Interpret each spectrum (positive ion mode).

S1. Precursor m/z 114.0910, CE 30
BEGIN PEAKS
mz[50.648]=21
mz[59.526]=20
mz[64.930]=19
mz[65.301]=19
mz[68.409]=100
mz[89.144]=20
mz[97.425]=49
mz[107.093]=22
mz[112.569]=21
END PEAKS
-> Tentative composition C6H12NO+. A better scan would help confirm this. Some main peaks are unassigned, so the spectrum may be mixed. It comes off at 18.9 min.

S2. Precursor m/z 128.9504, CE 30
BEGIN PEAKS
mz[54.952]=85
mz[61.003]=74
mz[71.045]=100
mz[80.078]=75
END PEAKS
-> Tentative composition C2H3Cl2O2+. Some main peaks are unassigned, so the spectrum may be mixed. It comes off at 18.9 min.

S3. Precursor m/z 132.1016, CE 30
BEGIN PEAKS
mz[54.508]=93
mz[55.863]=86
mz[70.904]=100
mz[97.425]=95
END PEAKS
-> Tentative composition C6H14NO2+. A better scan would help confirm this. Some main peaks are unassigned, so the spectrum may be mixed. It comes off at 18.9 min.

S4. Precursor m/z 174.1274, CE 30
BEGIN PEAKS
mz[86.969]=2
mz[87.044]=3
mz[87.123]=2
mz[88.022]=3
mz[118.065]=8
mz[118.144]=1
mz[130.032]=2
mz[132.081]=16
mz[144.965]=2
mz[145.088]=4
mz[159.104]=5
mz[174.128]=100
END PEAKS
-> [M+H]+ of C12H15N; probably 2,2,4-Trimethyl-1,2-dihydroquinoline, CC1=CC(C)(C)Nc2ccccc21 or a near isomer. Likely class: Quinolines and derivatives. Confidence 0.87. It comes off at 19.0 min.
Annotated peaks: 118.065 = C8H8N+ (loss of C4H8) | 132.081 = C9H10N+ (loss of C3H6) | 145.088 = C10H11N+• | 159.104 = C11H13N+• | 174.128 = precursor
Structure candidates for C12H15N [M+H]+, most likely first: 2,2,4-Trimethyl-1,2-dihydroquinoline, CC1=CC(C)(C)Nc2ccccc21: 0.46 | something else: 0.54

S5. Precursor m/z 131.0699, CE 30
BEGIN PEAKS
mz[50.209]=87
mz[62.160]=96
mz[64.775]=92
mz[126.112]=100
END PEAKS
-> Tentative composition C6H11O3+. A better scan would help confirm this. Some main peaks are unassigned, so the spectrum may be mixed. The spectrum may be mixed. It comes off at 19.0 min.

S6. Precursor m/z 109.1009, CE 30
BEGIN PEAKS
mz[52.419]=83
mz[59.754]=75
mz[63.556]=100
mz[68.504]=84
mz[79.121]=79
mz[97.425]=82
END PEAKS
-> Tentative composition C8H13+. Possibly formed in the source. Some main peaks are unassigned, so the spectrum may be mixed. The spectrum may be mixed. It comes off at 19.0 min.

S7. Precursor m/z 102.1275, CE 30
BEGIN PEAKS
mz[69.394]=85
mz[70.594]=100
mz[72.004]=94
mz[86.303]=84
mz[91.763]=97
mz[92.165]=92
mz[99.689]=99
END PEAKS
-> Tentative composition C6H16N+. A better scan would help confirm this. Some main peaks are unassigned, so the spectrum may be mixed. The spectrum may be mixed. It comes off at 19.0 min.

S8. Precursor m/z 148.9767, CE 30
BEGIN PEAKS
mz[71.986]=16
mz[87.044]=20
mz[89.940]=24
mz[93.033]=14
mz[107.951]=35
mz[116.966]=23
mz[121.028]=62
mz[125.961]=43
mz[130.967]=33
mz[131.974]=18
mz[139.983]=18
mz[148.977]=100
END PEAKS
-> Likely inorganic or metal-containing ion. Confidence 0.80. The spectrum may be mixed. It comes off at 19.0 min.

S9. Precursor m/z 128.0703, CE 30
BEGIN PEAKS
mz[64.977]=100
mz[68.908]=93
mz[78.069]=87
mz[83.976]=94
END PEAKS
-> Tentative composition C6H10NO2+. Some main peaks are unassigned, so the spectrum may be mixed. It comes off at 19.1 min.

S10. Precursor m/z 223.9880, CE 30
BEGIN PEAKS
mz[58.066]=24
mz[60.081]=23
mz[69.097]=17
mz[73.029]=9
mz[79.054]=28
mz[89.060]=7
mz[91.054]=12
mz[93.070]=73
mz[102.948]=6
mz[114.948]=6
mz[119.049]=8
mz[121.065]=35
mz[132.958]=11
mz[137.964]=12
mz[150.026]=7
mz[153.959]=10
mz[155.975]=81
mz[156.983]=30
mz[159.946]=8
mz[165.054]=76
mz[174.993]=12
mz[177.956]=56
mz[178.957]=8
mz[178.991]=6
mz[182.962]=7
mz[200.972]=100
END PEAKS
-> Small ions: 73.029 C3H5O2+. No formula scored well. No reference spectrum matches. The spectrum may be mixed. It comes off at 19.1 min.

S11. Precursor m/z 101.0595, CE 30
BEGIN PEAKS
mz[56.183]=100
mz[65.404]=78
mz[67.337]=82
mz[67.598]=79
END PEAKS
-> Tentative composition C5H9O2+. A better scan would help confirm this. Some main peaks are unassigned, so the spectrum may be mixed. The spectrum may be mixed. It comes off at 19.2 min.

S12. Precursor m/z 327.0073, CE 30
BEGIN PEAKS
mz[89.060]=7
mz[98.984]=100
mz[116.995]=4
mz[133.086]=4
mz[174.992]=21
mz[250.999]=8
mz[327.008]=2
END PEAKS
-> Tentative composition C9H19Cl3O4P+. Confidence 0.80. It comes off at 19.2 min.
Structure candidates for C9H18Cl3O4P [M+H]+, most likely first: Tris(2-chloropropyl) phosphate, CC(Cl)COP(=O)(OCC(C)Cl)OCC(C)Cl: 0.19 | Tris(1-chloro-2-propyl)phosphate, CC(CCl)OP(=O)(OC(C)CCl)OC(C)CCl: 0.17 | bis(1-chloropropan-2-yl) 2-chloropropyl phosphate, CC(Cl)COP(=O)(OC(C)CCl)OC(C)CCl: 0.06 | 1-chloropropan-2-yl bis(2-chloropropyl) phosphate, CC(Cl)COP(=O)(OCC(C)Cl)OC(C)CCl: 0.04 | Tris(3-chloropropyl) phosphate, O=P(OCCCCl)(OCCCCl)OCCCCl: 0.04 | something else: 0.50

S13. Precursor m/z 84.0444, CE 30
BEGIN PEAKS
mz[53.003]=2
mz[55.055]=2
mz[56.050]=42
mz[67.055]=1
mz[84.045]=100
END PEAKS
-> Likely formula C4H5NO ([M+H]+, ion C4H6NO+). Confidence 0.80. The spectrum may be mixed. It comes off at 19.2 min.
Annotated peaks: 56.050 = C3H6N+ (loss of CO) | 84.045 = precursor

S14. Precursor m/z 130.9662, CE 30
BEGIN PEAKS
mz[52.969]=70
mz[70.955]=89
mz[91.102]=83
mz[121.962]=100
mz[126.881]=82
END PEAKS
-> Likely inorganic or metal-containing ion. Confidence 0.65. It comes off at 19.3 min.

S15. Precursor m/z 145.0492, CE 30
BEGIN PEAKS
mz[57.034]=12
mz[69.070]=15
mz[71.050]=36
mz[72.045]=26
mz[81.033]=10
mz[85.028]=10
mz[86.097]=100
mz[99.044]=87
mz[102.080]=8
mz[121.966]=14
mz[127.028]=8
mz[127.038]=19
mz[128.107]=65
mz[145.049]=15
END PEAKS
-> Mass differences fit CH2O2 to 99.044, C2H2O3 to 71.050. Small ions: 99.044 C5H7O2+, 85.028 C4H5O2+, 81.033 C5H5O+, 72.045 C3H6NO+, 71.050 C4H7O+, 69.070 C5H9+. No formula scored well. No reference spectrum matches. The spectrum may be mixed. It comes off at 19.3 min.

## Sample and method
Mass spectrometer: Thermo Scientific Q Exactive Plus
